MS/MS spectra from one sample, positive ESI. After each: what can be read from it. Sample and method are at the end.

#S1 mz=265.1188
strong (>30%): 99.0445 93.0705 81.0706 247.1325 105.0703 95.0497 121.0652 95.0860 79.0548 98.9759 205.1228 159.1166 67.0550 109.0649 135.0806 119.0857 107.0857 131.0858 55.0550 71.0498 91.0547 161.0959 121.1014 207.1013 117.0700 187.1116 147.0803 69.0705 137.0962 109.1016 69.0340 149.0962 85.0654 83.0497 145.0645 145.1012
Composition C13H17N2O4+; not identified further. This scan alone may not settle the call. Estimated probability 0.93. RT 0.2 min.
Peak formulas, by exact mass: 207.1013 C12H15O3+; 161.0959 C11H13O+; 159.1166 C12H15+; 149.0962 C10H13O+; 147.0803 C10H11O+; 145.1012 C11H13+; 145.0645 C10H9O+; 137.0962 C9H13O+; 135.0806 C9H11O+; 131.0858 C10H11+; 121.1014 C9H13+; 121.0652 C8H9O+; 119.0857 C9H11+; 117.0700 C9H9+; 109.1016 C8H13+; 109.0649 C7H9O+; 107.0857 C8H11+; 105.0703 C8H9+; 99.0445 C5H7O2+; 95.0860 C7H11+; 95.0497 C6H7O+; 93.0705 C7H9+; 91.0547 C7H7+; 85.0654 C5H9O+; 83.0497 C5H7O+; 81.0706 C6H9+; 79.0548 C6H7+; 71.0498 C4H7O+; 69.0705 C5H9+; 69.0340 C4H5O+; 67.0550 C5H7+; 55.0550 C4H7+

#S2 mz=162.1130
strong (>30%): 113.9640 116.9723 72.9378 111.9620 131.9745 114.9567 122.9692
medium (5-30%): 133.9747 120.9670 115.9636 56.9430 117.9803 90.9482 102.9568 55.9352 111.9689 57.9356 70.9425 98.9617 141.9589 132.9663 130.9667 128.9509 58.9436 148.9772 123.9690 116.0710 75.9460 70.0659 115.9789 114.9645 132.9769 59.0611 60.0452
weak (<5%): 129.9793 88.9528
Best ion formula, uncertain: C7H16NO3+. This scan alone may not settle the call. Some main peaks are unassigned, so the spectrum may be mixed. RT 0.2 min.

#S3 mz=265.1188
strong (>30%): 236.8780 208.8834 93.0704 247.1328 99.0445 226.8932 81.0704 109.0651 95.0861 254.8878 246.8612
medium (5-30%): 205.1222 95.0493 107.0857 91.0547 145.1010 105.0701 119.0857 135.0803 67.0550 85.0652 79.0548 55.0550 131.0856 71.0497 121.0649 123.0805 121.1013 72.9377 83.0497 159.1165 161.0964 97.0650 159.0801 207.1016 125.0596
Composition C13H17N2O4+; not identified further. This scan alone may not settle the call. Estimated probability 0.93. RT 0.2 min.
Peak formulas, by exact mass: 207.1016 C12H15O3+; 161.0964 C11H13O+; 159.1165 C12H15+; 159.0801 C11H11O+; 145.1010 C11H13+; 135.0803 C9H11O+; 131.0856 C10H11+; 125.0596 C7H9O2+; 123.0805 C8H11O+; 121.1013 C9H13+; 121.0649 C8H9O+; 119.0857 C9H11+; 109.0651 C7H9O+; 107.0857 C8H11+; 105.0701 C8H9+; 99.0445 C5H7O2+; 97.0650 C6H9O+; 95.0861 C7H11+; 95.0493 C6H7O+; 93.0704 C7H9+; 91.0547 C7H7+; 85.0652 C5H9O+; 83.0497 C5H7O+; 81.0704 C6H9+; 79.0548 C6H7+; 71.0497 C4H7O+; 67.0550 C5H7+; 55.0550 C4H7+

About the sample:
Source given for the study: chemicals
Instrument: Q Exactive Plus
Sample metadata: setting: Metal surface; time: 2880 min; dose: 0.01 uM; material: hydroxybupropion
Project: Swabbing Project Massive Documents data
